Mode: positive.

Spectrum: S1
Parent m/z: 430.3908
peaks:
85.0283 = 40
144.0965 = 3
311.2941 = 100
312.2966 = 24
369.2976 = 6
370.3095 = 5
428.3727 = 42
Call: Best ion formula, uncertain: C25H52NO4+. Confidence 0.69. RT = 482 s.
Annotated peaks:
  85.0283 C4H5O2+
  311.2941 C20H39O2+
Ranked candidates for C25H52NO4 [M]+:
  bis(2-hydroxyethyl)-methyl-(2-octadecanoyloxyethyl)azanium, CCCCCCCCCCCCCCCCCC(=O)OCC[N+](C)(CCO)CCO: 21%
  none of these: 79%

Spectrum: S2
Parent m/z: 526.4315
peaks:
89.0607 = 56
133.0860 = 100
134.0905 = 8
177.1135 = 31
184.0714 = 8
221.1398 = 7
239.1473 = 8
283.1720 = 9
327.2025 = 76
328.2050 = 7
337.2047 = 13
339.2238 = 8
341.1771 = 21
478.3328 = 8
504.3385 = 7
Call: Ion C27H60NO8+, likely [M+NH4]+ of C27H56O8; structure open. A better scan would help confirm this. Confidence 0.92. RT = 488 s.
Annotated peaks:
  327.2025 C14H31O8+
Ranked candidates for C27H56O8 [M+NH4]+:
  CCCCCCCCCCCCCOCCOCCOCCOCCOCCOCCOCCO: 15%
  CCCCCCCCCCCC(C)OCCOCCOCCOCCOCCOCCOCCO (in silico): 8%
  none of these: 77%

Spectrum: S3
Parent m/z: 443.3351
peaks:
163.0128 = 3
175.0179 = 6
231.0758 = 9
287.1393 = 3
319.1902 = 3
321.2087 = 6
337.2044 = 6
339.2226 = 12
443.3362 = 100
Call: Best ion formula, uncertain: C23H48NaO6+. This ion alone may not settle the call. RT = 492 s

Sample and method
Source given for the study: food metagenome
Instrument: maXis
Preparation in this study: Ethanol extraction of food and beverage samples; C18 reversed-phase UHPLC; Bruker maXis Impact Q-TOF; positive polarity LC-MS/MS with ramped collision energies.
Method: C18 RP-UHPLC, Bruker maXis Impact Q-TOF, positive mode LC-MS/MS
Extract: ethanol
Material: food and beverage
Data set: Global Foodomics dataset 3500
